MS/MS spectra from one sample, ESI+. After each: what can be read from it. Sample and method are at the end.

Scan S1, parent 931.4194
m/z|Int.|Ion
309.1478|20.96|C20H21O3+
282.0870|40.11|C15H12N3O3+
274.1183|48.56|C14H16N3O3+
256.1078|17.94|C14H14N3O2+
246.1236|100.00|C13H16N3O2+
243.0764|61.87|C13H11N2O3+
242.0924|20.36|C13H12N3O2+
210.0875|79.10|C9H12N3O3+
175.0866|61.57|C10H11N2O+
173.0962|45.97|C12H13O+
147.0805|33.62|C10H11O+
142.0499|18.68|C6H8NO3+
139.0502|31.15|C6H7N2O2+
121.0648|87.01|C8H9O+
Best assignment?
Tentative composition C46H59N8O13+. (p = 0.59). RT = 6.6 min

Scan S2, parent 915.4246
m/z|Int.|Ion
291.1375|18.01|
258.1235|39.31|C14H16N3O2+
210.0874|72.56|C9H12N3O3+
187.0867|53.81|C11H11N2O+
173.0962|47.09|C12H13O+
170.0602|16.04|C11H8NO+
159.0918|24.11|C10H11N2+
158.0926|22.01|C6H12N3O2+
147.0805|35.91|C10H11O+
142.0499|15.83|C6H8NO3+
139.0503|36.13|C6H7N2O2+
130.0652|29.13|C9H8N+
121.0649|69.48|C8H9O+
99.0553|100.00|C4H7N2O+
Best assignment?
C46H59N8O12+; most likely C46H58N8O12 as [M+H]+. No structure assigned. (p = 0.73). RT = 6.8 min

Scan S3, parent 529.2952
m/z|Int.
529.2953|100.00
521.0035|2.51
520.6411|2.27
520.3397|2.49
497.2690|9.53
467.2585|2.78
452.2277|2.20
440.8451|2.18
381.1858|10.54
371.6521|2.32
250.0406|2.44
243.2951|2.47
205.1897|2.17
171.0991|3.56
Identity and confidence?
Precursor loses CH4O to 497.2690, C12H20O10 to 205.1897. RT = 7.0 min

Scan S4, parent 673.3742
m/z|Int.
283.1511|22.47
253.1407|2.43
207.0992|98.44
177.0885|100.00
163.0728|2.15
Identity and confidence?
Tentative formulas, best first: C32H58NaO13+ (100% of fragment height). RT = 7.4 min

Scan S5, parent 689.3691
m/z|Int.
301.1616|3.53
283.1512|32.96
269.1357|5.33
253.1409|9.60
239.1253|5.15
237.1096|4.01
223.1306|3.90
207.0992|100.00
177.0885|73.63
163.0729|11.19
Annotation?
Tentative formulas, best first: C39H54NaO9+ (100% of fragment height). RT = 7.4 min

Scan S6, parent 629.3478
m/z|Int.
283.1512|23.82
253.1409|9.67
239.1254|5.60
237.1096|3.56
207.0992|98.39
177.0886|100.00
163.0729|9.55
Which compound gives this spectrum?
Tentative formulas, best first: C30H54NaO12+ (100% of fragment height). RT = 7.5 min

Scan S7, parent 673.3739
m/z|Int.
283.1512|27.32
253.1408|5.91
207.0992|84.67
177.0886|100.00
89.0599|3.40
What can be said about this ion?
Tentative formulas, best first: C32H58NaO13+ (100% of fragment height). RT = 7.5 min

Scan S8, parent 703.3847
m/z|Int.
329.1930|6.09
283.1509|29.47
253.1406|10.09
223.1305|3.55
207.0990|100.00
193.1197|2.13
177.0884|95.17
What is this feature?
Tentative formulas, best first: C33H60NaO14+ (100% of fragment height). RT = 7.7 min

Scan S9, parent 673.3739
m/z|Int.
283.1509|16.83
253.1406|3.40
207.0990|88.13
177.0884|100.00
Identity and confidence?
Tentative formulas, best first: C32H58NaO13+ (100% of fragment height). RT = 8.1 min

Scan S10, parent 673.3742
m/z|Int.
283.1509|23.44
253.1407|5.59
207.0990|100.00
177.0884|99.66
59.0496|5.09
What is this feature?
Low-mass fragments fit 59.0496 C3H7O+. Tentative formulas, best first: C32H58NaO13+ (100% of fragment height). RT = 8.2 min

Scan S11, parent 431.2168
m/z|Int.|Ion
431.2170|17.20|C19H37NaO7P+ precursor
311.2575|100.00|C17H36NaO3+ (C2HO4P lost)
195.0030|14.94|C3H9NaO6P+
149.1326|6.21|C11H17+
135.1169|9.59|C10H15+
121.1012|8.08|C9H13+
120.9662|57.18|
97.1013|8.27|C7H13+
95.0856|12.29|C7H11+
83.0857|8.35|C6H11+
81.0701|12.48|C6H9+
69.0702|11.60|C5H9+
67.0546|5.66|C5H7+
57.0340|5.54|C3H5O+
Which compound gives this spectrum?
C19H37NaO7P+; most likely C19H37O7P as [M+Na]+. No structure assigned. (p = 0.99). RT = 9.1 min

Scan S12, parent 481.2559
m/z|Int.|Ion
481.2557|18.10|C27H38NaO6+ precursor
271.1648|2.51|
249.1119|6.90|C14H17O4+
233.1899|2.06|
189.0909|100.00|C12H13O2+
177.0882|4.70|
169.0970|4.10|
163.0726|7.50|C8H12NaO2+
155.0814|22.38|
142.9384|2.14|
112.0756|2.36|
107.0491|3.63|
84.0808|6.35|
What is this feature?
Tentative composition C27H38NaO6+. Another ion of the same compound would help confirm this. (p = 0.71). RT = 9.3 min

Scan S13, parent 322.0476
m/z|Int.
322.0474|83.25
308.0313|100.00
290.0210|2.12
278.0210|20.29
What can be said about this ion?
Tentative formulas, best first: C14H13NO6P+ (100% of fragment height). RT = 9.7 min

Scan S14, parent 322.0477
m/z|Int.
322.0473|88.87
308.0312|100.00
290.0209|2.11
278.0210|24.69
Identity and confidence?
No confident match or formula. RT = 10.0 min

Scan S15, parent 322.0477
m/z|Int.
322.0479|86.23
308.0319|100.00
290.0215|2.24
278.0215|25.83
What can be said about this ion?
Not annotated. RT = 10.1 min

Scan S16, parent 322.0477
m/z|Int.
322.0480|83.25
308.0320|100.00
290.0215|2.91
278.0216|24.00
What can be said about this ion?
No confident match or formula. RT = 10.2 min

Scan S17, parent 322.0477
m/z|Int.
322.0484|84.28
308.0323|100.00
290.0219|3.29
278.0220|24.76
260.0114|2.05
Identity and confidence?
Tentative formulas, best first: C13H12N3O5S+ (100% of fragment height). RT = 10.3 min

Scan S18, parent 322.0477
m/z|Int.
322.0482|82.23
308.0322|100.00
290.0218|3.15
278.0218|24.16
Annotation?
Tentative formulas, best first: C13H12N3O5S+ (100% of fragment height). RT = 10.4 min

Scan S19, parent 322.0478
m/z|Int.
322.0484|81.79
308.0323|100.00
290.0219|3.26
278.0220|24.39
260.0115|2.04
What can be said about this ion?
Tentative formulas, best first: C13H12N3O5S+ (100% of fragment height). RT = 10.5 min

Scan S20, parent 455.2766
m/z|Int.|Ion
455.2776|100.00|C26H40NaO5+ precursor
414.2162|2.10|
329.1362|15.03|C17H22NaO5+ (C9H18 lost)
315.1565|43.65|C17H24NaO4+ (C9H16O lost)
189.0163|3.72|C8H6NaO4+
181.1202|5.88|C9H18NaO2+
171.0056|7.78|
165.0886|1.52|
141.1276|10.12|C9H17O+
91.9278|0.89|
87.0443|1.34|
71.0496|1.26|
57.0704|2.40|C4H9+
Identity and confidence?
C26H40NaO5+; most likely C26H40O5 as [M+Na]+. No structure assigned. (p = 0.83). RT = 10.6 min

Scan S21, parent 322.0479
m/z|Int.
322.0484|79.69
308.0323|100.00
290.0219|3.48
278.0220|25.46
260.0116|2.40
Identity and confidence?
Tentative formulas, best first: C13H12N3O5S+ (100% of fragment height). RT = 10.7 min

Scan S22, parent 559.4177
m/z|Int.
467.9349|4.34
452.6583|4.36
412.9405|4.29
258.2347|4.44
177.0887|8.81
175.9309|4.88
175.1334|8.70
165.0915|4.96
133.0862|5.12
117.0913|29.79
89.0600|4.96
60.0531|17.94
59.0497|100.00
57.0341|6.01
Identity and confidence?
Low-mass fragments fit 133.0862 C6H13O3+, 59.0497 C3H7O+, 57.0341 C3H5O+. Tentative formulas, best first: C31H59O8+ (52% of fragment height). RT = 10.7 min

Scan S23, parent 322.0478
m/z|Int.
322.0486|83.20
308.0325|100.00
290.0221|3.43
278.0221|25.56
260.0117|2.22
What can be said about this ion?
Tentative formulas, best first: C13H12N3O5S+ (100% of fragment height). RT = 10.9 min

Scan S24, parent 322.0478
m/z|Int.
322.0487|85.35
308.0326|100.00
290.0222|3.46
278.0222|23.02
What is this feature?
Tentative formulas, best first: C13H12N3O5S+ (100% of fragment height). RT = 11.0 min

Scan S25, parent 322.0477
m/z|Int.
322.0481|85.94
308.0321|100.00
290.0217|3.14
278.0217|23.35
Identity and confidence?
No annotation. RT = 11.1 min

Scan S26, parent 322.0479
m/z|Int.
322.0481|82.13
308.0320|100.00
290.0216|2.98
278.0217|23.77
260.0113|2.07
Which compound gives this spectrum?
Tentative formulas, best first: C13H12N3O5S+ (100% of fragment height). RT = 11.3 min

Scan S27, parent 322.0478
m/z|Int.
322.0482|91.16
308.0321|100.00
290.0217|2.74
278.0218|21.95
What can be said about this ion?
Tentative formulas, best first: C13H12N3O5S+ (100% of fragment height). RT = 11.4 min

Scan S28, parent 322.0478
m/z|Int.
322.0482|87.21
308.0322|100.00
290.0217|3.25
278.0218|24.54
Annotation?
Tentative formulas, best first: C13H12N3O5S+ (100% of fragment height). RT = 11.5 min

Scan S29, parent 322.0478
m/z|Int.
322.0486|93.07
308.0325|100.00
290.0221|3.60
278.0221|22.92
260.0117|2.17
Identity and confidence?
Tentative formulas, best first: C13H12N3O5S+ (100% of fragment height). RT = 11.6 min

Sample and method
Source: Methanobacterium
MS platform: Q-Exactive
Study design: Untargeted LC-MS/MS natural product screening of a methane-producing archaeon (Methanobacterium). Wild type, a 15N-labelled wild type and a knockout strain were each run in duplicate.
Sample: treatment: unlabelled; method: Q-Exactive, MS2 high resolution
Data set: Methanobacter - Natural Product screen
Repository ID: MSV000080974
